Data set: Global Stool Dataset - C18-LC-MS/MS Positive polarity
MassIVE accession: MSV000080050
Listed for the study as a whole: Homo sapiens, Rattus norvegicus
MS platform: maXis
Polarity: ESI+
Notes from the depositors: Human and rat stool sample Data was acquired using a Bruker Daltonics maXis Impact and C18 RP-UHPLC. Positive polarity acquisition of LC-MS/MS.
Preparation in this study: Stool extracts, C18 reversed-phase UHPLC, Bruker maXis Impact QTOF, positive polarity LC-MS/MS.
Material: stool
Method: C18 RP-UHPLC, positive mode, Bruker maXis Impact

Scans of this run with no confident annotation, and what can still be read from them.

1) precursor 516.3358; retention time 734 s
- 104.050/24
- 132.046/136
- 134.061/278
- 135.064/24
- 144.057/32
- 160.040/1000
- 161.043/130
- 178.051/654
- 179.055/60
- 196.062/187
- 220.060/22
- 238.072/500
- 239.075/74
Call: Ranked ion formulas (unconfirmed): C27H50NO6S+ 0.33. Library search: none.

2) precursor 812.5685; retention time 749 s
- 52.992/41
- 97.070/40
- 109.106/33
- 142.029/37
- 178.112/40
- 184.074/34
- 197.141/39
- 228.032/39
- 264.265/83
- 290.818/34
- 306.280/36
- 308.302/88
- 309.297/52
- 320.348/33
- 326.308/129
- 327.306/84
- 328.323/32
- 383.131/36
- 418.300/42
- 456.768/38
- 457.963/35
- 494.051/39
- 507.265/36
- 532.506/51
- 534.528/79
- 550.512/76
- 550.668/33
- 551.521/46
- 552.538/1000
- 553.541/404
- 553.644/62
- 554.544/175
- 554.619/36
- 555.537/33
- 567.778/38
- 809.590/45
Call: Ion C41H83NO12P+, likely [M+H]+ of C41H82NO12P; structure open.

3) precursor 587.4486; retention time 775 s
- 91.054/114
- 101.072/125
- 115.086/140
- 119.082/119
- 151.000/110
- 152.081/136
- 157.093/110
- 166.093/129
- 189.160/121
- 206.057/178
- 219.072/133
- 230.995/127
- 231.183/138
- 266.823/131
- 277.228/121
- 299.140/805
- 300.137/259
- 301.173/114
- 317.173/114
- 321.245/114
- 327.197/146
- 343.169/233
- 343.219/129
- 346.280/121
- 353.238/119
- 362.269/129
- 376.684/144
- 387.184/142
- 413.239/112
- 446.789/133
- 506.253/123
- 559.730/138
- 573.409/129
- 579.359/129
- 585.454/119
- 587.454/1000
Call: Low-mass fragments fit 115.086 C5H11N2O+, 101.072 C4H9N2O+. No formula scored well. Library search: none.

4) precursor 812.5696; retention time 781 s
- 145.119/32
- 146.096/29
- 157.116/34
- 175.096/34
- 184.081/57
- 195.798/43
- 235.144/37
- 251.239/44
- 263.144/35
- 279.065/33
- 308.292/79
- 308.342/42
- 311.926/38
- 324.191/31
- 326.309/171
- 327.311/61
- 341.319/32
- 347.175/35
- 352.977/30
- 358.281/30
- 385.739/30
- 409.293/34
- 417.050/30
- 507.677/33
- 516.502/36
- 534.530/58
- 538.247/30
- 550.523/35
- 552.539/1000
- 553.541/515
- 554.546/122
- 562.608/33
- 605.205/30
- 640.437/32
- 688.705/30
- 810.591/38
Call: Fragment formulas: 308.292 C20H38NO+, 251.239 C17H31O+, 184.081 C5H14NO6+. Ion C41H83NO12P+, likely [M+H]+ of C41H82NO12P; structure open.

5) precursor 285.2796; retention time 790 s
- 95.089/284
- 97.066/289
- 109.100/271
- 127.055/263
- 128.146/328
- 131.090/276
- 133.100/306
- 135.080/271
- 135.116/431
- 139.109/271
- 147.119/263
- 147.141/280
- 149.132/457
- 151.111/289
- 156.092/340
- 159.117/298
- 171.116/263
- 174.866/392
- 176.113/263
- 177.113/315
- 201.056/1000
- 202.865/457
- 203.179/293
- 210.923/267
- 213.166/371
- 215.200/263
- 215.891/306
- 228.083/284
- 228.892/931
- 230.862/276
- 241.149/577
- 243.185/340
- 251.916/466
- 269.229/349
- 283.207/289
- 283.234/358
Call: Tentative composition C18H37O2+. A better scan would help confirm this. Some main peaks are unassigned, so the spectrum may be mixed.

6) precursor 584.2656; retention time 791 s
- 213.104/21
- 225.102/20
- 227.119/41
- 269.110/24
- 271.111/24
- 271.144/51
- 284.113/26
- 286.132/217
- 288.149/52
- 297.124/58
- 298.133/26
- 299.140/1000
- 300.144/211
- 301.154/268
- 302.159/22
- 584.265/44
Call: Ranked ion formulas (unconfirmed): C23H42N3O14+ 0.38. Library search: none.

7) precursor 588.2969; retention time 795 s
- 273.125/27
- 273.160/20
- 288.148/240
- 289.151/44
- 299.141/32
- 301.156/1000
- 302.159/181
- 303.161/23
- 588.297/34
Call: Ranked ion formulas (unconfirmed): C35H42NO7+ 0.13. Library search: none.

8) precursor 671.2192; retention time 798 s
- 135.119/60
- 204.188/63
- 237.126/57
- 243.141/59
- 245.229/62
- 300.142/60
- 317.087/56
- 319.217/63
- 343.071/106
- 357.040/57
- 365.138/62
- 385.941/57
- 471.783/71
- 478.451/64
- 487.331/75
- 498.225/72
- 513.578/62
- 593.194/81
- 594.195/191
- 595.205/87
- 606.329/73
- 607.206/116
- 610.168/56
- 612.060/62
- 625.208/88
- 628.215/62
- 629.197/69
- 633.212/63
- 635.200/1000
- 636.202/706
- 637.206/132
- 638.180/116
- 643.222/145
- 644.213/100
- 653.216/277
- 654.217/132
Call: Precursor loses CO to 643.222, 2 H2O to 635.200, CH2O2 + H2O to 607.206. No formula scored well. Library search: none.

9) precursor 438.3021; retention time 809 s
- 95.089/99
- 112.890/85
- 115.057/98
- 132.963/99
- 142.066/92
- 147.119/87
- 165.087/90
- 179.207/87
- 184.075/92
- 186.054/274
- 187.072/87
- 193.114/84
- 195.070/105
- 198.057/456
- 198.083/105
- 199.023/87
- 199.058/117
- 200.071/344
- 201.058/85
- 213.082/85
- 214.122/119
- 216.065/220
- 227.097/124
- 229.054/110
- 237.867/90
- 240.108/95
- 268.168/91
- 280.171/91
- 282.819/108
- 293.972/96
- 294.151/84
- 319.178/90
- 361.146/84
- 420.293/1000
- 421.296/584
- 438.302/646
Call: Precursor loses H2O to 420.293. Ion formula C28H40NO3+; adduct and structure open. A better scan would help confirm this.

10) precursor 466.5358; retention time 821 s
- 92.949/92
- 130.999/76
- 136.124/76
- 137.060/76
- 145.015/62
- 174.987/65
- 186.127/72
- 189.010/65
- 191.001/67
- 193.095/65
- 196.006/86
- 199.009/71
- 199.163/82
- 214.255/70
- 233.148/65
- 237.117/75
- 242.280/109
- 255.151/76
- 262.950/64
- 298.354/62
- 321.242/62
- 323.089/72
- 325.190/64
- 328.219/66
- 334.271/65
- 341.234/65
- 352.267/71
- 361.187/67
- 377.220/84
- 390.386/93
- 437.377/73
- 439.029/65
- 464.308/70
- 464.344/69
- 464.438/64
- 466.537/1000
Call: Tentative composition C32H68N+. A better scan would help confirm this.

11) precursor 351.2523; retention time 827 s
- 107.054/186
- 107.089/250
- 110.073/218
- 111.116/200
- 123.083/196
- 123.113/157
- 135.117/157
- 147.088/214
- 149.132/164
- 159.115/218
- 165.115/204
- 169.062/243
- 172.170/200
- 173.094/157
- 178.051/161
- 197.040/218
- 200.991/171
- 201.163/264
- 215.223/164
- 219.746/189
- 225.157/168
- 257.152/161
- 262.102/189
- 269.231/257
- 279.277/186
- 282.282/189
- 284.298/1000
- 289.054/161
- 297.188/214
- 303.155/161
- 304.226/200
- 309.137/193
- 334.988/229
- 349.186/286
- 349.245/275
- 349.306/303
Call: Tentative composition C21H35O4+. This spectrum alone may not be enough to confirm it. Some main peaks are unassigned, so the spectrum may be mixed.

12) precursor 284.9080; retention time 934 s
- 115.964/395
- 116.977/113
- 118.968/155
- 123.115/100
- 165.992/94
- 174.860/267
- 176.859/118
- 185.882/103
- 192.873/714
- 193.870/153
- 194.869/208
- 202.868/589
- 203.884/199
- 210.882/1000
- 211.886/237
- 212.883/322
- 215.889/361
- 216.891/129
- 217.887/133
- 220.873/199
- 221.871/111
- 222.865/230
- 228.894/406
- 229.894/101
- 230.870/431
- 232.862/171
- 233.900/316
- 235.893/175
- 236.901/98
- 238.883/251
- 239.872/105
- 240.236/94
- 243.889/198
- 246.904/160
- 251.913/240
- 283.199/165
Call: Reads as inorganic or metal-containing ion.

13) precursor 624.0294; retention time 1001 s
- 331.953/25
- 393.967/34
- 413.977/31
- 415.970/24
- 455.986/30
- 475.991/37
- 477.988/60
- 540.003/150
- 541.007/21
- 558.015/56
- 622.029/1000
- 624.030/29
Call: Reads as inorganic or metal-containing ion. A better scan would help confirm this.
